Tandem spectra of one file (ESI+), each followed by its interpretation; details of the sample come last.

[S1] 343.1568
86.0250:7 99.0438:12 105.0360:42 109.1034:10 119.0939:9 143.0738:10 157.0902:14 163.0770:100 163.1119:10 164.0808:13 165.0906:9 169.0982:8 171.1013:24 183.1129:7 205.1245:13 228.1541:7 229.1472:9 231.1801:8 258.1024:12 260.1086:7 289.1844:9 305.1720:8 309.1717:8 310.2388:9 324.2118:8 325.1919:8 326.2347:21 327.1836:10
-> Likely Di(propylene glycol) dibenzoate, CC(COCC(C)OC(=O)c1ccccc1)OC(=O)c1ccccc1 or a close isomer (C20H22O5, [M+H]+). Estimated probability 0.75. Retention 4.0 min.
Fragment ions: 205.1245 = C13H17O2+; 171.1013 = C9H15O3+; 163.1119 = C11H15O+; 163.0770 = C10H11O2+; 109.1034 = C8H13+; 105.0360 = C7H5O+; 99.0438 = C5H7O2+
Possible structures for C20H22O5 [M+H]+ (probability): Di(propylene glycol) dibenzoate, CC(COCC(C)OC(=O)c1ccccc1)OC(=O)c1ccccc1 0.43; 3-(3-benzoyloxypropoxy)propyl benzoate, O=C(OCCCOCCCOC(=O)c1ccccc1)c1ccccc1 0.06; 2-(2-benzoyloxypropoxy)propyl benzoate, CC(COC(=O)c1ccccc1)OCC(C)OC(=O)c1ccccc1 0.06; something else 0.45

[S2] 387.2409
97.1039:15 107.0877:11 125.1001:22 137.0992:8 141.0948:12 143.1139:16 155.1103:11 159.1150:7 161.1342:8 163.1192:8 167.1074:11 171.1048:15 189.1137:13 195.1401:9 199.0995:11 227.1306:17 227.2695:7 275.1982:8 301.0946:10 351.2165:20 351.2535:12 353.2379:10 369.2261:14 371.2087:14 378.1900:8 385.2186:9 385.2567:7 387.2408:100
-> Best ion formula, uncertain: C20H35O7+. Another ion of the same compound would help confirm this. Retention 4.2 min.

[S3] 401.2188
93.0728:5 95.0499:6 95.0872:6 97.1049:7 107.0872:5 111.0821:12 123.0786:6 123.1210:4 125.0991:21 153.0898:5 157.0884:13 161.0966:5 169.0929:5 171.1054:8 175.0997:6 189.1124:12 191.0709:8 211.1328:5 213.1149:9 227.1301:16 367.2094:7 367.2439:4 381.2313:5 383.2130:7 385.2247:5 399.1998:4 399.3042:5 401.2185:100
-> Best ion formula, uncertain: C20H33O8+. Another ion of the same compound would help confirm this. Retention 4.1 min.

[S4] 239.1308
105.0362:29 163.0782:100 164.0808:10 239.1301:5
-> Ion C13H19O4+, likely [M+H]+ of C13H18O4; structure open. Class: Benzene and substituted derivatives. A better scan would help confirm this. Estimated probability 0.93. Retention 4.0 min.
Fragment ions: 239.1301 = precursor; 163.0782 = C10H11O2+ loss of C3H8O2
Possible structures for C13H18O4 [M+H]+ (probability): 1-(2-hydroxypropoxy)propan-2-yl benzoate, CC(O)COCC(C)OC(=O)c1ccccc1 0.17; 1-(1-hydroxypropan-2-yloxy)propan-2-yl benzoate, CC(CO)OCC(C)OC(=O)c1ccccc1 0.08; 2-(2-hydroxypropoxy)propyl benzoate, CC(O)COC(C)COC(=O)c1ccccc1 0.08; 3-(3-hydroxypropoxy)propyl benzoate, O=C(OCCCOCCCO)c1ccccc1 0.05; 2-(1-hydroxypropan-2-yloxy)propyl benzoate, CC(CO)OC(C)COC(=O)c1ccccc1 0.04; something else 0.58

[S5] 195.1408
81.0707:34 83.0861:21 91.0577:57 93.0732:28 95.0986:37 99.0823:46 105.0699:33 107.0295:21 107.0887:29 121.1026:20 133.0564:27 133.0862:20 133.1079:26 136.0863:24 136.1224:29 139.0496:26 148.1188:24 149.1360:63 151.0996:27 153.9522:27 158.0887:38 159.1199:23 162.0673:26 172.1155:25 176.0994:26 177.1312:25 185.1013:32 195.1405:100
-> The ion is C12H19O2+. A better scan would help confirm this. Much of the strong signal is not assigned to this ion. Retention 4.2 min.

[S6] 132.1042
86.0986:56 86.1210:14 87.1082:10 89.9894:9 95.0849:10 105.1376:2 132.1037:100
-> Ion C6H14NO2+, likely [M+H]+ of C6H13NO2; structure open. A better scan would help confirm this. Estimated probability 0.76. Retention 4.0 min.
Fragment ions: 132.1037 = precursor; 86.0986 = C5H12N+ loss of CH2O2
Possible structures for C6H13NO2 [M+H]+ (probability): Leucine, CC(C)CC(N)C(=O)O 0.21; Isoleucine, CCC(C)C(N)C(=O)O 0.03; something else 0.76

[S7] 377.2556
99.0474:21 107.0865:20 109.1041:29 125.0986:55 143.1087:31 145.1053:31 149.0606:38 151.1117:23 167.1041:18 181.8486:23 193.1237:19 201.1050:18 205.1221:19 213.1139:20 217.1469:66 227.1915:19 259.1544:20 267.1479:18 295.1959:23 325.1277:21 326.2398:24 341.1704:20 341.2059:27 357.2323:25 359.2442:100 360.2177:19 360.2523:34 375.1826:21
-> The ion is C19H37O7+. A better scan would help confirm this. Retention 4.1 min.

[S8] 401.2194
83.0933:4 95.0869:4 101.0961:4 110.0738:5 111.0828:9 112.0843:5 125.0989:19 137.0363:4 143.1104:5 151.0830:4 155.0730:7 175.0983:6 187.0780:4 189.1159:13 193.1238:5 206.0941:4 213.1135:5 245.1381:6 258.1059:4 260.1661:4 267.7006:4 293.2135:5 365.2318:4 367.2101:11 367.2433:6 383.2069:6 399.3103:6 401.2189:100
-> Best ion formula, uncertain: C20H33O8+. Another ion of the same compound would help confirm this. Retention 4.1 min.

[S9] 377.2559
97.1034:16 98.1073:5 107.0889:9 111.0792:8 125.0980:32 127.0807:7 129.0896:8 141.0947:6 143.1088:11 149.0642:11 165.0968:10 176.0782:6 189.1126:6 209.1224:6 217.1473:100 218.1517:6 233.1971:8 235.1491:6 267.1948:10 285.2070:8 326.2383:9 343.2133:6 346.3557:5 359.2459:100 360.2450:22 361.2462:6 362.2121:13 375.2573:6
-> Best ion formula, uncertain: C19H37O7+. Retention 4.0 min.
Fragment ions: 359.2459 = C19H35O6+ loss of H2O; 343.2133 = C18H31O6+ loss of CH6O; 285.2070 = C16H29O4+ loss of C3H8O3; 217.1473 = C11H21O4+; 189.1126 = C9H17O4+; 143.1088 = C8H15O2+; 125.0980 = C8H13O+; 97.1034 = C7H13+

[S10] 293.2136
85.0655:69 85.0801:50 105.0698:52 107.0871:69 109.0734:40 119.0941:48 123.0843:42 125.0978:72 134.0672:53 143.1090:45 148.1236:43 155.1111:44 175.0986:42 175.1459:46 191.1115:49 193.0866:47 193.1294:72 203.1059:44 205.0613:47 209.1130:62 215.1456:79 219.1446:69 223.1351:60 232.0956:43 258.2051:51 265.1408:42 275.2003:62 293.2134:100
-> The ion is C18H29O3+. Retention 3.9 min.

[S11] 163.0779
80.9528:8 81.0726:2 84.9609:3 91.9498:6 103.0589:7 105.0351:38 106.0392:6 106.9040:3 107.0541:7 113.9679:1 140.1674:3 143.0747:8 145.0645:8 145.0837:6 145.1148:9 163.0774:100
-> Best ion formula, uncertain: C10H11O2+. Retention 3.9 min.

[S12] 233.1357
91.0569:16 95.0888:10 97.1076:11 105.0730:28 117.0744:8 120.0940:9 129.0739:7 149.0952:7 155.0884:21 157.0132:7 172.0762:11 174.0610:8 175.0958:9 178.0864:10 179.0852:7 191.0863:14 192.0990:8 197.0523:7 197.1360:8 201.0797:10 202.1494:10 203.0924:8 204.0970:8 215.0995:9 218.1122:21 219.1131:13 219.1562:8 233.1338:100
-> Mass differences fit C3H9N to 174.0610, C6H6 to 155.0884. Formula candidates: C15H21S+ 0.23. Retention 4.1 min.

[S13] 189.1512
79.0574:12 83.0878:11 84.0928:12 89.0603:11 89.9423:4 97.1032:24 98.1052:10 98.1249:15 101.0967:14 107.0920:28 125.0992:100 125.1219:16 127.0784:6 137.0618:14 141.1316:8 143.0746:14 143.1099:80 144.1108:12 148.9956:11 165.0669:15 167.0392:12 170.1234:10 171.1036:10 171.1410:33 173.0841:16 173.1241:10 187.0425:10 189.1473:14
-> The ion is C10H21O3+. A better scan would help confirm this. Much of the strong signal is not assigned to this ion. Retention 4.0 min.

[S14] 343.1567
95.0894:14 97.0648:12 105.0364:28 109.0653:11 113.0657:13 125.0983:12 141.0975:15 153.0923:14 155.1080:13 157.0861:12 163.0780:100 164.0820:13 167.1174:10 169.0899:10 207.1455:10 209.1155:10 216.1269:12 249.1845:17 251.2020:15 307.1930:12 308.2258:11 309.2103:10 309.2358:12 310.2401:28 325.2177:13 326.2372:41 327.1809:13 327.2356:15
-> Best ion formula, uncertain: C20H23O5+. Much of the strong signal is not assigned to this ion. Retention 3.9 min.

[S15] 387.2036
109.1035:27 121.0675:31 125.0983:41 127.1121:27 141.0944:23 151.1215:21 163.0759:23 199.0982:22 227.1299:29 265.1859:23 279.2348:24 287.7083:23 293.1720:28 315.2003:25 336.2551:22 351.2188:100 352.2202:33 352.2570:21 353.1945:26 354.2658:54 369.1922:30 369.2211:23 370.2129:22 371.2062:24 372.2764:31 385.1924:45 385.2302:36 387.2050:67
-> The ion is C19H31O8+. Another ion of the same compound would help confirm this. Much of the strong signal is not assigned to this ion. Retention 3.9 min.

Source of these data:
Source: Homo sapiens
Acquired on: maXis
Preparation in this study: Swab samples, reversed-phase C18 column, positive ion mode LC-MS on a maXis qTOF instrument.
Method: C18 column, positive mode, maXis
Material: swab, ear
Dataset: Surferbiome Morocco
Accession: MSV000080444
